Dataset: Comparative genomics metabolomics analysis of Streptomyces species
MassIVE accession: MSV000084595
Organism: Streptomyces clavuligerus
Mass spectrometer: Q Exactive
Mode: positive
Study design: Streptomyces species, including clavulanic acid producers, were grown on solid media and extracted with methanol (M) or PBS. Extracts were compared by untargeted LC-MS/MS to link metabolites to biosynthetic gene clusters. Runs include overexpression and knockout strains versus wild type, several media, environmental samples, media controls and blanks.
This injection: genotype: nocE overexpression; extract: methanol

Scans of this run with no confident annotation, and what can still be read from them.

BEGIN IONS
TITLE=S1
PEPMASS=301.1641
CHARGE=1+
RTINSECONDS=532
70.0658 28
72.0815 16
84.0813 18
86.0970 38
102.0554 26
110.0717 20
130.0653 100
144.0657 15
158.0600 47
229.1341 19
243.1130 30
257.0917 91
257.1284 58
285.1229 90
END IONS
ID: Fragments with one fitting formula: 158.0600 C10H8NO+, 130.0653 C9H8N+, 110.0717 C5H8N3+, 102.0554 C4H8NO2+, 86.0970 C5H12N+, 84.0813 C5H10N+, 70.0658 C4H8N+. Commonly read as 130.0653 (indole methylene), 110.0717 (histidine immonium), 86.0970 (leucine or isoleucine immonium), though other structures fit.

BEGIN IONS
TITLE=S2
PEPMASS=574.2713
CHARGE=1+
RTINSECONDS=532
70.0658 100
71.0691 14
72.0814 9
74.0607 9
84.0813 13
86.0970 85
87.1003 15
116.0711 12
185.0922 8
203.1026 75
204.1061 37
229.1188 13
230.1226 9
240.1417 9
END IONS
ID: Fragments with one fitting formula: 116.0711 C5H10NO2+, 86.0970 C5H12N+, 84.0813 C5H10N+, 74.0607 C3H8NO+, 72.0814 C4H10N+. Commonly read as 86.0970 (leucine or isoleucine immonium), though other structures fit.

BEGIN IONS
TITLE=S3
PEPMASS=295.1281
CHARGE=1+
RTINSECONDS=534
74.0608 15 C3H8NO+
81.0705 14 C6H9+
84.0814 85 C5H10N+
86.0970 29 C5H12N+
120.0810 100 C8H10N+ (C6H9NO5 lost)
132.0446 36 C8H6NO+ (C6H13NO4 lost)
136.0759 21 C8H10NO+ (C6H9NO4 lost)
138.0548 17 C7H8NO2+ (C7H11NO3 lost)
150.0551 66 C8H8NO2+ (C6H11NO3 lost)
166.0863 39 C9H12NO2+ (C5H7NO3 lost)
197.0918 16 C9H13N2O3+ (C5H6O2 lost)
249.1963 30
277.1428 15
277.2225 20
END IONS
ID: Tentative composition C14H19N2O5+. A better scan would help confirm this.
Candidates for C14H18N2O5 [M+H]+, with the chance of each: Glutamylphenylalanine, NC(CCC(=O)NC(Cc1ccccc1)C(=O)O)C(=O)O, p=0.35 | none of these, p=0.65

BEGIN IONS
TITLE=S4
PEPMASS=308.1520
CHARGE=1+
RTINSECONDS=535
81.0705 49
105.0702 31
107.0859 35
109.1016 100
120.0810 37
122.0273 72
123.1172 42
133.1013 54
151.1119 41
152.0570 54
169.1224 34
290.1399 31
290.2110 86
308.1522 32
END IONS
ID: Fragments with one fitting formula: 169.1224 C10H17O2+, 151.1119 C10H15O+, 133.1013 C10H13+, 123.1172 C9H15+, 120.0810 C8H10N+, 109.1016 C8H13+, 107.0859 C8H11+, 105.0702 C8H9+, 81.0705 C6H9+. Commonly read as 120.0810 (phenylalanine immonium), though other structures fit.

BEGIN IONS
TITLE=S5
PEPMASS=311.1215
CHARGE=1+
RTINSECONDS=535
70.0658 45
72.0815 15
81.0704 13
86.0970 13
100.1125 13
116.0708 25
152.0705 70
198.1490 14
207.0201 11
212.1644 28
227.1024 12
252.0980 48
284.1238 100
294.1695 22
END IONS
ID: Fragments with one fitting formula: 152.0705 C8H10NO2+, 116.0708 C5H10NO2+, 100.1125 C6H14N+, 86.0970 C5H12N+, 81.0704 C6H9+, 70.0658 C4H8N+. Commonly read as 70.0658 (proline immonium), though other structures fit.

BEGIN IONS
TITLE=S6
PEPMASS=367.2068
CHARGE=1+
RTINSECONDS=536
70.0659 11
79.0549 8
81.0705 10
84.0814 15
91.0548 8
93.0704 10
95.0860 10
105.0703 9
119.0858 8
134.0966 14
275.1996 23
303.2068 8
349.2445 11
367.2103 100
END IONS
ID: Fragments with one fitting formula: 134.0966 C9H12N+, 119.0858 C9H11+, 105.0703 C8H9+, 95.0860 C7H11+, 93.0704 C7H9+, 91.0548 C7H7+, 84.0814 C5H10N+, 81.0705 C6H9+, 79.0549 C6H7+. Commonly read as 91.0548 (benzyl or tropylium), 84.0814 (lysine or pipecolate immonium), though other structures fit.

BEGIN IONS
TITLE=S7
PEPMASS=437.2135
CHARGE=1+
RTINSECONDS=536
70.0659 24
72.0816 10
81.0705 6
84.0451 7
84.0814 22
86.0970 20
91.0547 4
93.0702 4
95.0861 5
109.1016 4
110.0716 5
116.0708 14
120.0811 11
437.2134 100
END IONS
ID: Fragments with one fitting formula: 120.0811 C8H10N+, 116.0708 C5H10NO2+, 110.0716 C5H8N3+, 109.1016 C8H13+, 95.0861 C7H11+, 93.0702 C7H9+, 91.0547 C7H7+, 86.0970 C5H12N+, 84.0814 C5H10N+, 84.0451 C4H6NO+, 81.0705 C6H9+. Commonly read as 120.0811 (phenylalanine immonium), 110.0716 (histidine immonium), 91.0547 (benzyl or tropylium), though other structures fit.

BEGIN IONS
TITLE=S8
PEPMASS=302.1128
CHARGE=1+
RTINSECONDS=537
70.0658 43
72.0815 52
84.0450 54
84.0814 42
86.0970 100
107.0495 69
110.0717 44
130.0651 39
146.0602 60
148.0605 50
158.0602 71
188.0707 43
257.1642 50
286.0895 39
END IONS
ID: Tentative formulas, best first: C15H16N3O4+ 0.13. Fragments with one fitting formula: 130.0651 C9H8N+, 110.0717 C5H8N3+, 107.0495 C7H7O+, 86.0970 C5H12N+, 84.0814 C5H10N+, 84.0450 C4H6NO+, 72.0815 C4H10N+, 70.0658 C4H8N+. Commonly read as 130.0651 (indole methylene), 110.0717 (histidine immonium), 86.0970 (leucine or isoleucine immonium), though other structures fit.

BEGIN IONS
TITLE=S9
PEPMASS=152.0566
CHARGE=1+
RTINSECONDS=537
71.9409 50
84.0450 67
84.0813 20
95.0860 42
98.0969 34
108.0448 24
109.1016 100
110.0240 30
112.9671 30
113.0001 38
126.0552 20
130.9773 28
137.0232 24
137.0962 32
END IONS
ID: Fragments with one fitting formula: 110.0240 C5H4NO2+, 108.0448 C6H6NO+, 84.0450 C4H6NO+. Commonly read as 84.0450 (glutamate or glutamine fragment), though other structures fit.

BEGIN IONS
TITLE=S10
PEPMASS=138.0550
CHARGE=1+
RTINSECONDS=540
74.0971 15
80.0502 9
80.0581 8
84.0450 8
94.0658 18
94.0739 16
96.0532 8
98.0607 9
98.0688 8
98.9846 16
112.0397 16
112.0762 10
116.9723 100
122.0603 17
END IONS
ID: Ion formula C7H8NO2+; adduct and structure open. May be an in-source fragment. Much of the strong signal is not assigned to this ion.

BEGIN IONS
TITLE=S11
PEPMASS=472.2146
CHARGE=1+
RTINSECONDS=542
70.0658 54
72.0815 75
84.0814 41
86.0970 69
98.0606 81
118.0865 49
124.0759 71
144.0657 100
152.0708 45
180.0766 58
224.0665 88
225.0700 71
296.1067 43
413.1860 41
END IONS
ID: Fragments with one fitting formula: 152.0708 C8H10NO2+, 144.0657 C6H10NO3+, 124.0759 C7H10NO+, 118.0865 C5H12NO2+, 98.0606 C5H8NO+, 86.0970 C5H12N+, 84.0814 C5H10N+, 72.0815 C4H10N+. Commonly read as 86.0970 (leucine or isoleucine immonium), 84.0814 (lysine or pipecolate immonium), though other structures fit.

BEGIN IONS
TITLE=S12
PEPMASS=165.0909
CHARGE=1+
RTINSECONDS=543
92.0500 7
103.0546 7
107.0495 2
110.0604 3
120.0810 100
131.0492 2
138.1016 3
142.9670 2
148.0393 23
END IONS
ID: Fragments with one fitting formula: 120.0810 C8H10N+, 103.0546 C8H7+, 92.0500 C6H6N+. Commonly read as 120.0810 (phenylalanine immonium), though other structures fit.

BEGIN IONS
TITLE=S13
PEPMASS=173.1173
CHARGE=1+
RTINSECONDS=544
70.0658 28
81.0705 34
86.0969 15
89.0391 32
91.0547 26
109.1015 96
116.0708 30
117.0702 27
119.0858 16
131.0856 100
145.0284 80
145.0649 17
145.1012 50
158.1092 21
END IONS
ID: Mass differences fit 3 H2O to 119.0858, CH2O2 + H2O to 109.1015. Fragments with one fitting formula: 116.0708 C5H10NO2+, 109.1015 C8H13+, 81.0705 C6H9+.

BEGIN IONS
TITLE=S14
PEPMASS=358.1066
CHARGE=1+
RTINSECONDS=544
70.0658 16 C4H8N+
72.0815 22 C4H10N+
84.0450 15 C4H6NO+
86.0970 36 C5H12N+
97.0764 22 C5H9N2+
114.0916 15 C6H12NO+
143.0814 43 C6H11N2O2+
165.0659 35 C8H9N2O2+ (C6H11NO4S lost)
211.0695 64
268.0751 22 C11H14N3O3S+ (C3H6O3 lost)
282.0908 24 C12H16N3O3S+ (C2H4O3 lost)
299.0934 23 C12H17N3O4S+•
314.1163 27
358.1058 100 C14H20N3O6S+ precursor
END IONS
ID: Tentative composition C14H20N3O6S+.
Candidates for C14H19N3O6S [M+H]+, with the chance of each: Deacetoxycephalosporin C, CC1=C(C(=O)O)N2C(=O)C(NC(=O)CCCC(N)C(=O)O)C2SC1, p=0.48 | none of these, p=0.52

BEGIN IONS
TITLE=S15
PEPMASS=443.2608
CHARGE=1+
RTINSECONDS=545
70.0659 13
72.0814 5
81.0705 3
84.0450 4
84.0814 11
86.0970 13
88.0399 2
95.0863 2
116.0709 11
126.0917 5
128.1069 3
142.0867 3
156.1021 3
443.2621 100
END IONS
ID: Fragments with one fitting formula: 156.1021 C8H14NO2+, 142.0867 C7H12NO2+, 128.1069 C7H14NO+, 126.0917 C7H12NO+, 116.0709 C5H10NO2+, 88.0399 C3H6NO2+, 86.0970 C5H12N+, 84.0814 C5H10N+, 84.0450 C4H6NO+, 81.0705 C6H9+, 72.0814 C4H10N+. Commonly read as 86.0970 (leucine or isoleucine immonium), 84.0814 (lysine or pipecolate immonium), 84.0450 (glutamate or glutamine fragment), though other structures fit.

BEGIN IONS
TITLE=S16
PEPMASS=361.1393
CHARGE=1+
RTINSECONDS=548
70.0658 57 C4H8N+
86.0970 19 C5H12N+
116.0709 86 C5H10NO2+
120.0810 62 C8H10N+
255.1131 26 C15H15N2O2+ (C3H6O4 lost)
257.1184 45 C16H17O3+ (C2H4N2O3 lost)
266.0994 26
273.1232 32 C15H17N2O3+ (C3H4O3 lost)
274.1267 31
275.1293 100 C16H19O4+ (C2H2N2O2 lost)
285.1138 42
303.1241 49 C17H19O5+ (CH2N2O lost)
335.1506 27
345.1330 22
END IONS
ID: Tentative composition C18H21N2O6+. This spectrum alone may not be enough to confirm it.

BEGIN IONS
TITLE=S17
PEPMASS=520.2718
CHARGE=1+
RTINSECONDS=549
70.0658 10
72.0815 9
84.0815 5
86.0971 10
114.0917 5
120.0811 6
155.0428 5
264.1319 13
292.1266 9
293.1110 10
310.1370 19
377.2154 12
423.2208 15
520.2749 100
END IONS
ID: Fragments with one fitting formula: 120.0811 C8H10N+, 114.0917 C6H12NO+, 86.0971 C5H12N+, 70.0658 C4H8N+. Commonly read as 120.0811 (phenylalanine immonium), 86.0971 (leucine or isoleucine immonium), 70.0658 (proline immonium), though other structures fit.

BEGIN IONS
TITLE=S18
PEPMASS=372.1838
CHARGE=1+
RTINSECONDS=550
81.0705 93 C6H9+
93.0704 24 C7H9+
95.0860 44 C7H11+
105.0703 32 C8H9+
107.0859 25 C8H11+
109.1015 19 C8H13+
119.0858 39 C9H11+
120.9956 42 C3H5O3S+
123.1170 33 C9H15+
133.1013 28 C10H13+
135.1169 24 C10H15+
138.0220 100 C3H8NO3S+
161.1325 46 C12H17+
189.1638 33 C14H21+ (C4H9NO5S lost)
END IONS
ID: Tentative composition C18H30NO5S+. This ion alone may not settle the call.

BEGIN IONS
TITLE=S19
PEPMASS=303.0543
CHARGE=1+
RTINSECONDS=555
72.0815 15
81.0705 12
100.1126 10
116.0710 8
134.0450 9
156.1383 12
186.1492 18
187.1525 37
189.0119 15 C9H5N2OS+ (C4H6N2O2 lost)
216.0226 13 C10H6N3OS+ (C3H5NO2 lost)
243.1786 8
244.0177 18 C11H6N3O2S+ (C2H5NO lost)
261.0441 100 C11H9N4O2S+ (C2H2O lost)
303.0564 18 C13H11N4O3S+ precursor
END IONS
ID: C13H11N4O3S+; most likely C13H10N4O3S as [M+H]+. No structure assigned. A better scan would help confirm this.

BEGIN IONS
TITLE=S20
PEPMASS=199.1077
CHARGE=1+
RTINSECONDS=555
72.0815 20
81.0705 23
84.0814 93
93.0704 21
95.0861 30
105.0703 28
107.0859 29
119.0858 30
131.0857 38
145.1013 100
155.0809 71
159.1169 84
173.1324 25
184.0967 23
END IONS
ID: Tentative composition C9H15N2O3+.

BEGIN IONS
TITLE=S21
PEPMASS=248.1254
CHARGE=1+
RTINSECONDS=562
71.0862 44 C5H11+ (C7H8NNaO3 lost)
79.0548 33 C6H7+ (C6H12NNaO3 lost)
81.0705 30 C6H9+ (C6H10NNaO3 lost)
91.0547 37 C7H7+ (C5H12NNaO3 lost)
93.0703 37 C7H9+ (C5H10NNaO3 lost)
99.0808 43 C6H11O+ (C6H8NNaO2 lost)
105.0702 35 C8H9+ (C4H10NNaO3 lost)
107.0859 29 C8H11+ (C4H8NNaO3 lost)
119.0857 42 C9H11+ (C3H8NNaO3 lost)
133.1012 48 C10H13+ (C2H6NNaO3 lost)
135.0805 34 C9H11O+ (C3H8NNaO2 lost)
177.0886 100 C9H14NaO2+ (C3H5NO lost)
179.0339 44
203.1431 35
END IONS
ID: C12H19NNaO3+; most likely C12H19NO3 as [M+Na]+. No structure assigned. This ion alone may not settle the call.

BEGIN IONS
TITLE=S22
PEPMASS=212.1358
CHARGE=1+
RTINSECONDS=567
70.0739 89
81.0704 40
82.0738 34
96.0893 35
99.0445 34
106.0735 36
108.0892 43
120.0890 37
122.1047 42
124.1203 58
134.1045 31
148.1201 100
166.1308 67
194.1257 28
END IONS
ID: Ion formula C12H19O3+; adduct and structure open. What was isolated is the M+1 isotope of that ion.

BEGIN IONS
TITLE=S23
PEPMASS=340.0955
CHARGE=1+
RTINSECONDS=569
80.0500 7 C5H6N+
143.0815 5 C6H11N2O2+ (C8H7NO3S lost)
151.0865 6 C8H11N2O+ (C6H7NO4S lost)
153.0480 4 C7H9N2S+ (C7H9NO5 lost)
181.0429 52 C8H9N2OS+ (C6H9NO4 lost)
182.0685 5
197.0920 24 C9H13N2O3+ (C5H5NO2S lost)
227.0483 100 C9H11N2O3S+ (C5H7NO2 lost)
229.0641 4
262.0642 12 C12H12N3O2S+ (C2H6O3 lost)
264.0799 4 C12H14N3O2S+ (C2H4O3 lost)
281.0826 7
296.1058 12
340.0959 47 C14H18N3O5S+ precursor
END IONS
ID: Tentative composition C14H18N3O5S+.

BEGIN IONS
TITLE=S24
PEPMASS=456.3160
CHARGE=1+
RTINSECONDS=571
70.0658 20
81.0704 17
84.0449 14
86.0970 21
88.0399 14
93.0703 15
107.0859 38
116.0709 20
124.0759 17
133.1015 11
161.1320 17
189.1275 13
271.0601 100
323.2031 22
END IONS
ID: Fragments with one fitting formula: 133.1015 C10H13+, 124.0759 C7H10NO+, 116.0709 C5H10NO2+, 107.0859 C8H11+, 93.0703 C7H9+, 88.0399 C3H6NO2+, 86.0970 C5H12N+, 84.0449 C4H6NO+, 81.0704 C6H9+, 70.0658 C4H8N+. Commonly read as 86.0970 (leucine or isoleucine immonium), 70.0658 (proline immonium), though other structures fit.

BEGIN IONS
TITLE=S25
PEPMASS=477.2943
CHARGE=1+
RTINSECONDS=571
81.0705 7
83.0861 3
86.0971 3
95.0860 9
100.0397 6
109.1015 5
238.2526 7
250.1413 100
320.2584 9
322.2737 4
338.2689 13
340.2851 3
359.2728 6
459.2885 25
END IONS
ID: Fragments with one fitting formula: 109.1015 C8H13+, 100.0397 C4H6NO2+, 95.0860 C7H11+, 81.0705 C6H9+.

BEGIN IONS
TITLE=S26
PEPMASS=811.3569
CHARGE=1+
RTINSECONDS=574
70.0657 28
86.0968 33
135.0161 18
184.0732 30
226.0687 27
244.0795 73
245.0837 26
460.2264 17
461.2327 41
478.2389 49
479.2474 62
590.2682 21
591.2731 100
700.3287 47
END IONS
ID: Fragments with one fitting formula: 86.0968 C5H12N+, 70.0657 C4H8N+. Commonly read as 70.0657 (proline immonium), though other structures fit.

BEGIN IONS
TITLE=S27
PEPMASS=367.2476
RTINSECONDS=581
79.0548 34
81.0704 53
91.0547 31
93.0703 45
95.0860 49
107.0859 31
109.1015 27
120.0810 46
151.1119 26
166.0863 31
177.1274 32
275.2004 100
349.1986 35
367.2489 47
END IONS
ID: Fragments with one fitting formula: 151.1119 C10H15O+, 120.0810 C8H10N+, 109.1015 C8H13+, 107.0859 C8H11+, 95.0860 C7H11+, 93.0703 C7H9+, 91.0547 C7H7+, 81.0704 C6H9+, 79.0548 C6H7+. Commonly read as 120.0810 (phenylalanine immonium), 91.0547 (benzyl or tropylium), though other structures fit.

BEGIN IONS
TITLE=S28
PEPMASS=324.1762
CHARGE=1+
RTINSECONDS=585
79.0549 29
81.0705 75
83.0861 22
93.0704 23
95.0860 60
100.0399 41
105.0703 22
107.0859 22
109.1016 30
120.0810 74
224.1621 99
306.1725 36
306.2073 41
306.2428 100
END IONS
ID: Fragments with one fitting formula: 120.0810 C8H10N+, 109.1016 C8H13+, 107.0859 C8H11+, 105.0703 C8H9+, 100.0399 C4H6NO2+, 95.0860 C7H11+, 93.0704 C7H9+, 83.0861 C6H11+, 81.0705 C6H9+, 79.0549 C6H7+. Commonly read as 120.0810 (phenylalanine immonium), though other structures fit.

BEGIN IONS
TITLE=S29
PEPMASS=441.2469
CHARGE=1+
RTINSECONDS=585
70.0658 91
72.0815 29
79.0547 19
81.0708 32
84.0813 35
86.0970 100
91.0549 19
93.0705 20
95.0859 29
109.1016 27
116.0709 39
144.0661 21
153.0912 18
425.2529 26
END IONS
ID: Fragments with one fitting formula: 144.0661 C6H10NO3+, 116.0709 C5H10NO2+, 109.1016 C8H13+, 95.0859 C7H11+, 93.0705 C7H9+, 91.0549 C7H7+, 86.0970 C5H12N+, 84.0813 C5H10N+, 79.0547 C6H7+, 70.0658 C4H8N+. Commonly read as 91.0549 (benzyl or tropylium), 86.0970 (leucine or isoleucine immonium), 84.0813 (lysine or pipecolate immonium), though other structures fit.
